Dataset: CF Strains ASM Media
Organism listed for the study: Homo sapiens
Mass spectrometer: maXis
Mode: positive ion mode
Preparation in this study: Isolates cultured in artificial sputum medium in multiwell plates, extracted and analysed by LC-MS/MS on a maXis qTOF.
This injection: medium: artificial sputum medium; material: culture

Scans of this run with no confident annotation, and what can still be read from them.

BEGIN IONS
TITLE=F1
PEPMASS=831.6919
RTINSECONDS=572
694.416 6
691.507 8
689.642 9
665.478 9
624.246 9
537.318 7
533.317 6
501.158 6
456.128 7
423.184 6
344.204 8
313.274 6 C19H37O3+
309.185 8
283.994 7
265.987 7
261.169 7
261.076 6
233.171 7
209.111 6
186.077 11
185.075 12
184.072 100
175.130 6
171.063 7
167.098 7
139.850 7
86.090 7
55.942 8
END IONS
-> Ion formula probably C47H96N2O7P+.

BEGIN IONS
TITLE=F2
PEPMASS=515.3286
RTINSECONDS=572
460.272 6
459.265 21 C27H40O4P+ loss of C4H8
442.350 4
404.208 41
403.204 100 C23H32O4P+
386.201 4
385.196 4
348.144 23
347.246 4
347.200 8
347.138 58 C19H24O4P+
337.266 4
336.813 4
322.154 5
314.056 4
293.271 4
292.111 4
291.077 44 C15H16O4P+
283.260 4
256.255 5
256.124 4
253.097 6 C13H18O3P+
231.073 4
197.036 10 C9H10O3P+
147.116 7 C11H15+
137.111 4
120.010 4
76.971 4
END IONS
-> Ion C31H48O4P+, likely [M+H]+ of C31H47O4P; structure open.
Candidates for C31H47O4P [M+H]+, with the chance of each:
  CC(=O)CP(=O)(Oc1ccc(C(C)(C)C)cc1C(C)(C)C)Oc1ccc(C(C)(C)C)cc1C(C)(C)C (in silico), p=0.06
  CC(C)(C)c1cc2c(c(C(C)(C)C)c1)OP(=O)(O)Oc1c(cc(C(C)(C)C)cc1C(C)(C)C)CCC2, p=0.06
  something else, p=0.88

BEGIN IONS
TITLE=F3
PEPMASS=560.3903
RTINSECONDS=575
560.393 100 C31H55NNaO6+ (precursor)
558.374 8
557.430 7
451.216 15
449.278 11
448.267 46 C23H39NNaO6+
446.253 7 C23H37NNaO6+
417.328 7
403.197 8
391.212 8 C20H32NaO6+
388.250 7
291.079 6
277.134 9
255.145 7
237.144 6 C12H22NaO3+
236.125 24 C11H19NNaO3+
234.113 7 C13H16NO3+
208.133 11 C12H18NO2+
197.078 10 C8H14NaO4+
189.095 6
183.127 6
181.120 8 C9H18NaO2+
179.064 10
175.090 7
161.075 6
133.066 7 C9H9O+
107.965 6
80.940 7
END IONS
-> Ion formula probably C31H55NNaO6+. A better scan would help confirm this.

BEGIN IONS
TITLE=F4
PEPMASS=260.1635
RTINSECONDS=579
260.164 51 C16H22NO2+ (precursor)
258.145 6
257.299 7
232.131 8 C14H18NO2+ loss of C2H4
189.079 22
188.069 24
187.056 8
185.082 6
184.094 8
176.096 9
176.066 13
175.062 100
174.803 9
174.087 9
168.073 8
163.057 8
161.048 8
159.061 6
148.117 6
148.025 8
147.066 37
146.057 18
133.047 6
130.062 8
121.075 8
102.040 7
93.056 11
83.112 7
END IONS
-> Likely 2-heptyl-3-hydroxy-4(1H)-Quinolone, CCCCCCCc1nc2ccccc2c(O)c1O or a close isomer (C16H21NO2, [M+H]+). Likely class: Quinolines and derivatives.
Candidates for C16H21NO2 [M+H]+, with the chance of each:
  2-heptyl-3-hydroxy-4(1H)-Quinolone, CCCCCCCc1nc2ccccc2c(O)c1O, p=0.43
  something else, p=0.57

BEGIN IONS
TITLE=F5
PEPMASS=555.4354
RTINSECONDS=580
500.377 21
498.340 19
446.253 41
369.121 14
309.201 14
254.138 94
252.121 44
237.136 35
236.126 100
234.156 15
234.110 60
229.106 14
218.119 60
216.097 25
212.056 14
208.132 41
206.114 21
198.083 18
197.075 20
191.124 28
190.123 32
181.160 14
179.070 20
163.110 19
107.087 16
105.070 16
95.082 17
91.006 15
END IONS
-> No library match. No formula scored well. Small ions: 105.070 C8H9+.

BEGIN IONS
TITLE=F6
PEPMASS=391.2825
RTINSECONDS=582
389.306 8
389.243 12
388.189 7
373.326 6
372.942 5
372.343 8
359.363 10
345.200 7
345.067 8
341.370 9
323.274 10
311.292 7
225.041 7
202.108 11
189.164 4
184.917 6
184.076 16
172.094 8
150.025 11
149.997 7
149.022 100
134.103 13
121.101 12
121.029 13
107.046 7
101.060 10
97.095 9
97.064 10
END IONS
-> Ion formula probably C24H39O4+. Some main peaks are unassigned, so the spectrum may be mixed.

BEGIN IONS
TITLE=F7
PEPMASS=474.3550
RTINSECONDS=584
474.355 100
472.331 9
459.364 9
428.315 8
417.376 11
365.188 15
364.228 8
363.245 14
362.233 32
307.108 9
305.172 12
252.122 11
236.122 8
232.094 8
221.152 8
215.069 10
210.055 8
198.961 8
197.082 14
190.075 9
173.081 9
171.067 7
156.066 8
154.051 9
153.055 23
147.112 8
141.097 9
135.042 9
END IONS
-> Ion formula probably C29H48NO4+. A better scan would help confirm this.

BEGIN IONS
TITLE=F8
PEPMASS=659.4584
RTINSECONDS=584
659.460 100 C36H64N2NaO7+ (precursor)
607.400 10
603.023 6
601.439 6
600.445 15
599.437 27 C34H60N2NaO5+ loss of C2H4O2
599.353 6
579.464 8
577.462 9 C34H61N2O5+ loss of C2H3NaO2
548.330 9
547.335 16 C28H48N2NaO7+
467.344 6
465.328 12
464.259 6 C23H39NNaO7+
463.274 6 C23H40N2NaO6+
418.279 6
417.276 10 C24H37N2O4+
353.210 14
335.126 6
334.126 18
333.138 9
306.248 6
306.200 8
269.150 8
206.121 7
203.186 6
125.078 7
117.959 6
END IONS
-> Ion C36H64N2NaO7+, likely [M+Na]+ of C36H64N2O7; structure open. A better scan would help confirm this.

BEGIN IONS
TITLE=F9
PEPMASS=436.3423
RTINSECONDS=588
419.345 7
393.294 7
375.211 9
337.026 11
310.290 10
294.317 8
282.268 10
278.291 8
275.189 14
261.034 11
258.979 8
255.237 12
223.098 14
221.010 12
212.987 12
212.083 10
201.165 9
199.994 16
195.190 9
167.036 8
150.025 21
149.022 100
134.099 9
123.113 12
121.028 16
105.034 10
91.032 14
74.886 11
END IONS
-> Ion formula probably C26H46NO4+.

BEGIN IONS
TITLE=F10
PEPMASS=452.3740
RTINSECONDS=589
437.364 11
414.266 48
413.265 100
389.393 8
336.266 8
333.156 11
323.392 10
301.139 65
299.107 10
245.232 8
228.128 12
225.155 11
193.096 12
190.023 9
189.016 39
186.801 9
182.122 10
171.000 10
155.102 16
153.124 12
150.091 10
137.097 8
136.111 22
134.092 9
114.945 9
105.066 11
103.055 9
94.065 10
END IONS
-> Ion formula probably C27H50NO4+. Some main peaks are unassigned, so the spectrum may be mixed.

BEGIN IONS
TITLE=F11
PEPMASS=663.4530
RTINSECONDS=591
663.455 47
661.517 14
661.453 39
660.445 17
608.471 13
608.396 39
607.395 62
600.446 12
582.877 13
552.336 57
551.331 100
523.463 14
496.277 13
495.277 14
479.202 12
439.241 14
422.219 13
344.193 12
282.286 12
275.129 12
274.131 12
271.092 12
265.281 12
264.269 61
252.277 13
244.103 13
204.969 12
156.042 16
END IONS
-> Ion formula probably C42H64O4P+.

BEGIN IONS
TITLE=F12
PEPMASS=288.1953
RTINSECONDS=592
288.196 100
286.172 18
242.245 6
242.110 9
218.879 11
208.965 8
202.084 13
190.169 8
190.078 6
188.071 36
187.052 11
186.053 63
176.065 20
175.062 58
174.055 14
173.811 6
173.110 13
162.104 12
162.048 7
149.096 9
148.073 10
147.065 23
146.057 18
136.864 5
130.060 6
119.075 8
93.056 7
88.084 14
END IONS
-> The ion is C18H26NO2+.

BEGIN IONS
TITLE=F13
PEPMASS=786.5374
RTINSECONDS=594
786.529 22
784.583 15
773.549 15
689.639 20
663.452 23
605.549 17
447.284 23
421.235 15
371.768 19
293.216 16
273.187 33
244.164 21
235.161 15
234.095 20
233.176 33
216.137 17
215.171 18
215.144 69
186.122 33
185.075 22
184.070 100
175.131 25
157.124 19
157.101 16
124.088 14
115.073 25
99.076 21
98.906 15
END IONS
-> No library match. No formula scored well. Small ions: 157.124 C9H17O2+, 157.101 C12H13+.

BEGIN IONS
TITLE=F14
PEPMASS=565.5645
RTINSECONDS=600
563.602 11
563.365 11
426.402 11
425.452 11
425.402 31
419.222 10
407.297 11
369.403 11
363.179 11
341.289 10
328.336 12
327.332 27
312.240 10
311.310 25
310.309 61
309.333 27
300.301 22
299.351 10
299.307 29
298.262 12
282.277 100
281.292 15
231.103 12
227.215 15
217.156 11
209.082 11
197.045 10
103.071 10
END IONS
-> The ion is C36H73N2O2+. A better scan would help confirm this.

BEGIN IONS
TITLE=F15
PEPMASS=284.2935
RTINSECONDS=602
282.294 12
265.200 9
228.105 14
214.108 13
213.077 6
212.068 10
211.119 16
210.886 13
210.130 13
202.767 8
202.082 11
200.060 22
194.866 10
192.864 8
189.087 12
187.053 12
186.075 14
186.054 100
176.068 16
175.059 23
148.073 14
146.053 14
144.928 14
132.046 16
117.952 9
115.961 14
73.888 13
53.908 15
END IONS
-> Ion formula probably C18H38NO+. A better scan would help confirm this. Some main peaks are unassigned, so the spectrum may be mixed.

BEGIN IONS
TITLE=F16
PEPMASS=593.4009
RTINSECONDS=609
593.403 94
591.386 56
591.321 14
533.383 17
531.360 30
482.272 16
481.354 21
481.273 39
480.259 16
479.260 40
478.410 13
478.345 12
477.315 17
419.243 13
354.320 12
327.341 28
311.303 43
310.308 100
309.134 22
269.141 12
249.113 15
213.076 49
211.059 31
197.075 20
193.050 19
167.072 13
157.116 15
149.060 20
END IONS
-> The ion is C32H58NaO8+. A better scan would help confirm this.

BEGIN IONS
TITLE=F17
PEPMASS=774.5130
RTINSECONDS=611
774.512 100 C44H73NO8P+ (precursor)
772.488 18
771.513 9
771.019 15
718.476 13 C41H69NO7P+ loss of C3H4O
715.489 18
714.481 16 C42H69NO6P+ loss of C2H4O2
712.484 16
658.445 11
620.432 10
509.887 12
378.198 9
354.208 9 C22H28NO3+
352.177 14
347.220 9 C21H31O4+
334.163 10
316.159 11
292.158 11
290.171 11
289.200 10 C15H29O5+
286.189 9
277.107 10
205.004 10 C10H6O3P+
204.122 9 C9H18NO4+
187.113 9 C13H15O+
184.072 39 C5H15NO4P+
145.086 9 C7H13O3+
114.002 10
END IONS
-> Ion formula probably C44H73NO8P+. A better scan would help confirm this.

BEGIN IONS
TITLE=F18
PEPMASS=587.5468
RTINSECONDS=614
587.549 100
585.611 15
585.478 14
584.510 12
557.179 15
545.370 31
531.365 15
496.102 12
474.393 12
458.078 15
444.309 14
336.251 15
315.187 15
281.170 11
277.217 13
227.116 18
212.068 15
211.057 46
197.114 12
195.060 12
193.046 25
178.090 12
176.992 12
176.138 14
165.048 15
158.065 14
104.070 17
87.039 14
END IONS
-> Ion formula probably C36H72N2NaO2+. This ion alone may not settle the call. Some main peaks are unassigned, so the spectrum may be mixed.

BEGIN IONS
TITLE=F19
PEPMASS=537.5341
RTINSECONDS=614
535.395 24
448.307 7
379.249 7
372.167 7
365.809 7
341.308 7
319.817 10
309.108 7
300.306 12
299.311 17
289.189 8
283.317 8
283.279 21
282.279 100 C18H36NO+
282.234 7
281.294 43 C18H37N2+
264.264 8
256.261 14
255.156 7
251.035 10
225.053 8
202.114 10
199.135 8
195.107 7
193.119 9
131.985 8
123.120 7
86.059 10 C4H8NO+
END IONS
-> Ion formula probably C34H69N2O2+. A better scan would help confirm this.
Candidates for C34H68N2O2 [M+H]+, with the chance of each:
  N-[2-(hexadecanoylamino)ethyl]hexadecanamide, CCCCCCCCCCCCCCCC(=O)NCCNC(=O)CCCCCCCCCCCCCCC, p=0.21
  2-hexyl-N-[2-(2-hexyldecanoylamino)ethyl]decanamide, CCCCCCCCC(CCCCCC)C(=O)NCCNC(=O)C(CCCCCC)CCCCCCCC, p=0.03
  something else, p=0.76
